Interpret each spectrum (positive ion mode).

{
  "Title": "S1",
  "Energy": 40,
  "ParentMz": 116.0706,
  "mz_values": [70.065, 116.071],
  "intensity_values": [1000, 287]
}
[M+H]+ of C5H9NO2, probably Proline, O=C(O)C1CCCN1. A better scan would help confirm this. Estimated probability 0.86. RT = 5.2 min.
Possible structures for C5H9NO2 [M+H]+ (probability): Proline, O=C(O)C1CCCN1 86% | not listed 14%

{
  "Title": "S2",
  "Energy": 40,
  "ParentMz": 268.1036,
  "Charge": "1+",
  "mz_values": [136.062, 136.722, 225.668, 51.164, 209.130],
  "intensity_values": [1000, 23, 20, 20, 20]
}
Composition C10H14N5O4+; not identified further. Estimated probability 0.99. RT = 5.5 min.
Possible structures for C10H13N5O4 [M+H]+ (probability): Adenosine, Nc1ncnc2c1ncn2C1OC(CO)C(O)C1O 30% | 2-(hydroxymethyl)-5-(2-imino-1H-purin-9-yl)oxolane-3,4-diol, N=c1nc2c(c[nH]1)ncn2C1OC(CO)C(O)C1O 5% | not listed 65%

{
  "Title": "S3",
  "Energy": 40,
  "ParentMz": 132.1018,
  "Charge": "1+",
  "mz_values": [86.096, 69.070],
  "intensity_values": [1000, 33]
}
C6H14NO2+; most likely C6H13NO2 as [M+H]+. No structure assigned. Estimated probability 0.99. RT = 5.5 min.
Possible structures for C6H13NO2 [M+H]+ (probability): Leucine, CC(C)CC(N)C(=O)O 28% | Isoleucine, CCC(C)C(N)C(=O)O 8% | not listed 64%

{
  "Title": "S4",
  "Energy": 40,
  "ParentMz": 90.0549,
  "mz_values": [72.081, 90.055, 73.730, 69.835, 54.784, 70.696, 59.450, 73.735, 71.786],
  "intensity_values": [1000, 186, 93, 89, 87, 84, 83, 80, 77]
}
Best ion formula, uncertain: C3H8NO2+. A better scan would help confirm this. Much of the strong signal is not assigned to this ion. RT = 5.6 min

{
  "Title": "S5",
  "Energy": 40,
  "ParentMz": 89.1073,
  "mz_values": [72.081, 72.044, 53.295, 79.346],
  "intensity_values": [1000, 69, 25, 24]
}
[M+H]+ of C4H12N2; a weak lead is Putrescine, NCCCCN or something close to it. Likely class: Organonitrogen compounds. Estimated probability 0.62. RT = 5.7 min.
Possible structures for C4H12N2 [M+H]+ (probability): Putrescine, NCCCCN 46% | not listed 54%

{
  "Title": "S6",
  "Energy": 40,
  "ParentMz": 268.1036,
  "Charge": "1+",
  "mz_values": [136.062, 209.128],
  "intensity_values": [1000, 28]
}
[M+H]+ of C10H13N5O4; probably Adenosine, Nc1ncnc2c1ncn2C1OC(CO)C(O)C1O or a near isomer. Estimated probability 0.72. RT = 5.7 min.
Possible structures for C10H13N5O4 [M+H]+ (probability): Adenosine, Nc1ncnc2c1ncn2C1OC(CO)C(O)C1O 45% | not listed 55%

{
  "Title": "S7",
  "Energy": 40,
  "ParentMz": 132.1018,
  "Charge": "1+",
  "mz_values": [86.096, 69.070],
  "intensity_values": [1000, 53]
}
Assigned ions: 86.096 C5H12N+, 69.070 C5H9+. [M+H]+ of C6H13NO2; a weak lead is Isoleucine, CCC(C)C(N)C(=O)O or something close to it. Estimated probability 0.53. RT = 5.7 min.
Possible structures for C6H13NO2 [M+H]+ (probability): Isoleucine, CCC(C)C(N)C(=O)O 26% | Leucine, CC(C)CC(N)C(=O)O 9% | Norleucine, CCCCC(N)C(=O)O 3% | not listed 62%

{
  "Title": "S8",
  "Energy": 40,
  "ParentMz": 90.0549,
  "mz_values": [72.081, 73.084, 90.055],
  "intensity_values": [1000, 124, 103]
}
Composition C3H8NO2+; not identified further. Much of the strong signal is not assigned to this ion. RT = 5.8 min

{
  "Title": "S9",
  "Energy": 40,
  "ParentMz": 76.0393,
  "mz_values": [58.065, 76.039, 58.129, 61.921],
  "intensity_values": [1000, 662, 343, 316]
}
Best ion formula, uncertain: C2H6NO2+. A better scan would help confirm this. Much of the strong signal is not assigned to this ion. RT = 5.9 min

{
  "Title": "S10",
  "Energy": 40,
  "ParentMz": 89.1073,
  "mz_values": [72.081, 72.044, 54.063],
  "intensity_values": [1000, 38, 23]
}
C4H13N2+; most likely C4H12N2 as [M+H]+. No structure assigned. Likely class: Organonitrogen compounds. Estimated probability 0.78. RT = 5.9 min.
Possible structures for C4H12N2 [M+H]+ (probability): Putrescine, NCCCCN 36% | 1,1-Dimethylethylenediamine, CN(C)CCN 5% | not listed 59%

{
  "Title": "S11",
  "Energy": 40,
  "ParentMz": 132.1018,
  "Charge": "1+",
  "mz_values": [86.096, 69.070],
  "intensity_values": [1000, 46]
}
[M+H]+ of C6H13NO2; a weak lead is Isoleucine, CCC(C)C(N)C(=O)O or something close to it. Estimated probability 0.53. RT = 5.9 min.
Possible structures for C6H13NO2 [M+H]+ (probability): Isoleucine, CCC(C)C(N)C(=O)O 26% | Leucine, CC(C)CC(N)C(=O)O 9% | Norleucine, CCCCC(N)C(=O)O 3% | not listed 62%

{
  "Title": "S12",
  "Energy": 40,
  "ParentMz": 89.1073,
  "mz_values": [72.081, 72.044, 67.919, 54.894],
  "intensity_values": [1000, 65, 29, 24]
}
[M+H]+ of C4H12N2, probably Putrescine, NCCCCN. A better scan would help confirm this. Estimated probability 0.85. RT = 6.3 min.
Possible structures for C4H12N2 [M+H]+ (probability): Putrescine, NCCCCN 85% | not listed 15%

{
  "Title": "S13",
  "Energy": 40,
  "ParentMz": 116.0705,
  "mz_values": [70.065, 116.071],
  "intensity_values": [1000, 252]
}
[M+H]+ of C5H9NO2, probably Proline, O=C(O)C1CCCN1. A better scan would help confirm this. Estimated probability 0.86. RT = 6.4 min.
Possible structures for C5H9NO2 [M+H]+ (probability): Proline, O=C(O)C1CCCN1 86% | not listed 14%

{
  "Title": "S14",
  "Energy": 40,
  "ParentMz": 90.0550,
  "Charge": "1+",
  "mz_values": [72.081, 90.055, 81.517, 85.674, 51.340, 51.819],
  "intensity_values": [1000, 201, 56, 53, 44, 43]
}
Composition C3H8NO2+; not identified further. A better scan would help confirm this. Much of the strong signal is not assigned to this ion. RT = 6.6 min

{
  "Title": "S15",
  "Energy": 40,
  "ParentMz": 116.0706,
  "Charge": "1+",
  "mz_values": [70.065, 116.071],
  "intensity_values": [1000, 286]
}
[M+H]+ of C5H9NO2; probably Proline, O=C(O)C1CCCN1 or a near isomer. Estimated probability 0.85. RT = 6.6 min.
Possible structures for C5H9NO2 [M+H]+ (probability): Proline, O=C(O)C1CCCN1 49% | not listed 51%

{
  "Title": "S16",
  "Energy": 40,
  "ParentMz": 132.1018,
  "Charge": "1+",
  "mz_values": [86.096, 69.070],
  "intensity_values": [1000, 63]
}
Assigned ions: 86.096 C5H12N+, 69.070 C5H9+. C6H14NO2+; most likely C6H13NO2 as [M+H]+. No structure assigned. Estimated probability 0.80. RT = 7.9 min.
Possible structures for C6H13NO2 [M+H]+ (probability): Norleucine, CCCCC(N)C(=O)O 30% | Leucine, CC(C)CC(N)C(=O)O 9% | not listed 61%

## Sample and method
Organism: Mus musculus
Mass spectrometer: Thermo Q Exactive Orbitrap
Material: T cells
Extract: 80% methanol
Run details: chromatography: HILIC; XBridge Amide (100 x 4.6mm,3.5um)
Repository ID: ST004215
